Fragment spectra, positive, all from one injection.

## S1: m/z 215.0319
Very strong, above 50% of base peak: [158.011 [C5H5ClN3O+ loss of C2H3NO]; 215.032 [C7H8ClN4O2+ precursor]]
Strong, 20-50%: [130.017 [C4H5ClN3+ loss of C3H3NO2]; 183.001]
Medium, 5-20%: [42.035 [C2H4N+]; 67.030 [C3H3N2+]; 69.046; 70.063; 81.020; 122.036; 135.064; 171.044 [C6H8ClN4+ loss of CO2]; 200.008]
Weak, below 5%: [53.014 [C2HN2+]; 81.046; 98.972; 109.100; 112.989; 128.002; 138.979; 153.971; 155.011]
Annotation: Tentatively 8-chlorotheophylline, Cn1c(=O)c2[nH]c(Cl)nc2n(C)c1=O (C7H7ClN4O2, [M+H]+). Likely class: Imidazopyrimidines.
Possible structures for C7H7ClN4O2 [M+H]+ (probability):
- 8-chlorotheophylline, Cn1c(=O)c2[nH]c(Cl)nc2n(C)c1=O: 0.68
- 7-chloro-1,3-dimethylpurine-2,6-dione, Cn1c(=O)c2c(ncn2Cl)n(C)c1=O: 0.08
- something else: 0.24

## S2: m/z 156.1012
Very strong, above 50% of base peak: [43.018 [C2H3O+]; 67.054 [C5H7+ loss of C3H7NO2]]
Strong, 20-50%: [93.069 [C7H9+ loss of CH5NO2]; 139.074 [C8H11O2+ loss of NH3]]
Medium, 5-20%: [52.948; 55.054 [C4H7+]; 56.049 [C3H6N+]; 65.038 [C5H5+ loss of C3H9NO2]; 68.942; 80.052; 81.069 [C6H9+ loss of C2H5NO2]; 86.095; 92.048 [C6H6N+ loss of C2H8O2]; 95.083; 96.989; 110.070; 110.095 [C7H12N+ loss of CH2O2]; 111.081 [C7H11O+ loss of CH3NO]; 114.085; 128.055; 129.051]
Weak, below 5%: [110.964]
Annotation: C8H14NO2+; most likely C8H13NO2 as [M+H]+. No structure assigned.

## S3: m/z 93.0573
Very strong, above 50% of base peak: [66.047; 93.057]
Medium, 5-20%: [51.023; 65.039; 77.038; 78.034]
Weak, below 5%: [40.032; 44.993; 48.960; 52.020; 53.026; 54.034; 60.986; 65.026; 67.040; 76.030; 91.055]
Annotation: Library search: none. No confident formula. Neutral losses: HCN to 66.047. Low-mass fragments fit 78.034 C5H4N+, 65.039 C5H5+, 54.034 C3H4N+, 51.023 C4H3+.

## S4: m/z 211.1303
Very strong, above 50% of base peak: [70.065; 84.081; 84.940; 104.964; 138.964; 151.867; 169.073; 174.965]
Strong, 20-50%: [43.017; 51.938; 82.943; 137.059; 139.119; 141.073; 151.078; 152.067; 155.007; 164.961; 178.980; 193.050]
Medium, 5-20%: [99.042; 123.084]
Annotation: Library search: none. No confident formula. Low-mass fragments fit 43.017 C2H3O+.

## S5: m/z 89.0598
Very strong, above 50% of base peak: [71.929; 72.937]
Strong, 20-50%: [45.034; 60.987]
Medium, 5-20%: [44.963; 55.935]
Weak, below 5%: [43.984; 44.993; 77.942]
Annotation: C4H9O2+; most likely C4H8O2 as [M+H]+. No structure assigned. Some main peaks are unassigned, so the spectrum may be mixed.

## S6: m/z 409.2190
Very strong, above 50% of base peak: [225.098 [C9H13N4O3+]; 296.134 [C12H18N5O4+]]
Medium, 5-20%: [197.104 [C8H13N4O2+]; 226.100; 278.123 [C12H16N5O3+]]
Weak, below 5%: [86.098; 110.072; 165.057; 166.062 [C7H8N3O2+]; 179.091; 207.086 [C9H11N4O2+]; 208.070; 209.104; 237.096; 281.093; 296.097; 297.138; 304.176; 350.179; 377.665; 381.223; 409.216 [C18H29N6O5+ precursor]]
Annotation: Tentative composition C18H29N6O5+.

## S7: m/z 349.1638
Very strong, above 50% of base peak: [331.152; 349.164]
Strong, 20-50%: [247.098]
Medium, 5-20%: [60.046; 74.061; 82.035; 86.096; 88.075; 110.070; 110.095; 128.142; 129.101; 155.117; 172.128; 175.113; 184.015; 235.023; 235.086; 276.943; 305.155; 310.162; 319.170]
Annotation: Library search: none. No confident formula. Neutral losses: H2O to 331.152. Low-mass fragments fit 88.075 C4H10NO+, 86.096 C5H12N+, 74.061 C3H8NO+. Commonly read as 86.096 (leucine or isoleucine immonium), though other structures fit.

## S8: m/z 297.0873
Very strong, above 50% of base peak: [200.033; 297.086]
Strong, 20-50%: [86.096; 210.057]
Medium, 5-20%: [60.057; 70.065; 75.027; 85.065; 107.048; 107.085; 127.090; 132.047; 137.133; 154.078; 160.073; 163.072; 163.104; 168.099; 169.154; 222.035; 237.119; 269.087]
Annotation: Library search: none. No confident formula. Low-mass fragments fit 137.133 C10H17+, 107.085 C8H11+, 86.096 C5H12N+, 70.065 C4H8N+. Commonly read as 86.096 (leucine or isoleucine immonium), though other structures fit.

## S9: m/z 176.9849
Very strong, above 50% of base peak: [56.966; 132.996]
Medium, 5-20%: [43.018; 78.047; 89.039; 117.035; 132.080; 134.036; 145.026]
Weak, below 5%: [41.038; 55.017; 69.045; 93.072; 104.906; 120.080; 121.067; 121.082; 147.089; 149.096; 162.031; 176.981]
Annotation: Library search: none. No confident formula. Neutral losses: CO2 to 132.996. Low-mass fragments fit 43.018 C2H3O+.

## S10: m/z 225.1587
Very strong, above 50% of base peak: [69.045 [C3H5N2+]; 110.071]
Strong, 20-50%: [69.070 [C5H9+]; 122.071; 152.081; 179.091; 225.158 [C12H21N2O2+ precursor]]
Medium, 5-20%: [57.033 [C3H5O+]; 60.045 [C2H6NO+]; 83.048; 83.060 [C4H7N2+]; 86.097 [C5H12N+]; 95.061 [C5H7N2+]; 107.060 [C6H7N2+]; 108.054; 124.086; 134.070; 144.055; 166.060; 167.093 [C9H13NO2+•]; 195.086; 208.069]
Annotation: Tentative composition C12H21N2O2+.

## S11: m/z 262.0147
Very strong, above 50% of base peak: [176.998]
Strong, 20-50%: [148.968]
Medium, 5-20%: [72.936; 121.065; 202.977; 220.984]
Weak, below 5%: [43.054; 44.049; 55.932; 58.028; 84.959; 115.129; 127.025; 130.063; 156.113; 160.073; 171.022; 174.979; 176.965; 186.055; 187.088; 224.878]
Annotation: Probably not a sample metabolite as such: iron adduct ion, FeC11H12NO3+.

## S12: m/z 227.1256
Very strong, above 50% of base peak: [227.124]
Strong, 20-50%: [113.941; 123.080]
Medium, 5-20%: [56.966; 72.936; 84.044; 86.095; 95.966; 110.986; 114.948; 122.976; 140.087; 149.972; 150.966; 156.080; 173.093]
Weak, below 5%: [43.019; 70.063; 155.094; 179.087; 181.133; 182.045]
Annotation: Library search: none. No confident formula. Neutral losses: 3 H2O to 173.093. Low-mass fragments fit 86.095 C5H12N+. Commonly read as 86.095 (leucine or isoleucine immonium), though other structures fit.

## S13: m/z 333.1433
Very strong, above 50% of base peak: [130.065 [C9H8N+]; 157.075 [C10H9N2+]; 160.075 [C10H10NO+]; 175.085 [C10H11N2O+]; 287.138 [C16H19N2O3+ loss of CH2O2]]
Strong, 20-50%: [142.085 [C7H12NO2+]; 158.059 [C10H8NO+]; 188.091 [C8H14NO4+]]
Medium, 5-20%: [86.096 [C5H12N+]; 96.081 [C6H10N+]; 100.041; 110.096 [C7H12N+]; 132.079; 146.043; 146.059 [C9H8NO+]; 156.100 [C8H14NO2+]; 185.068; 186.055 [C11H8NO2+]; 241.134 [C15H17N2O+ loss of C2H4O4]; 243.144; 315.130; 333.143 [C17H21N2O5+ precursor]]
Annotation: C17H21N2O5+; most likely C17H20N2O5 as [M+H]+. No structure assigned.
Possible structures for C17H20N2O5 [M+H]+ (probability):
- CC(C)CC1(C(=O)O)NC(C(=O)O)CC12C(=O)Nc1ccccc12 (in silico): 0.12
- something else: 0.88

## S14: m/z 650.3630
Very strong, above 50% of base peak: [650.360 [C29H48N9O8+ precursor]]
Strong, 20-50%: [537.277]
Medium, 5-20%: [225.098; 296.134; 409.217; 519.268; 622.364 [C28H48N9O7+ loss of CO]; 632.348 [C29H46N9O7+ loss of H2O]; 633.334 [C29H45N8O8+ loss of NH3]]
Weak, below 5%: [101.071 [C4H9N2O+]; 110.070 [C5H8N3+]; 209.103 [C9H13N4O2+]; 313.185; 410.220; 426.265; 478.245; 509.279; 520.247 [C23H34N7O7+]; 538.282; 591.318; 605.335 [C28H45N8O7+ loss of CH3NO]; 623.368]
Annotation: Tentative composition C29H48N9O8+. Likely class: Carboxylic acids and derivatives.

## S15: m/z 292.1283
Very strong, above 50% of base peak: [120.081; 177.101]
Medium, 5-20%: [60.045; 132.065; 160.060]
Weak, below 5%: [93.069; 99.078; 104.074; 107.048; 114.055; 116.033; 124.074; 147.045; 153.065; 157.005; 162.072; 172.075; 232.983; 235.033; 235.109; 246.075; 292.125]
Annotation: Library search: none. Candidate ion formulas, none certain: C14H18N3O4+, score 0.49. Low-mass fragments fit 132.065 C5H10NO3+, 120.081 C8H10N+, 60.045 C2H6NO+. Commonly read as 120.081 (phenylalanine immonium), though other structures fit.

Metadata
Source: Homo sapiens
MS platform: 6545 Q-TOF LC/MS
Study: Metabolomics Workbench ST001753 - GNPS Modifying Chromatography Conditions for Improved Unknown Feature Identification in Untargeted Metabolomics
Tags: GNPS
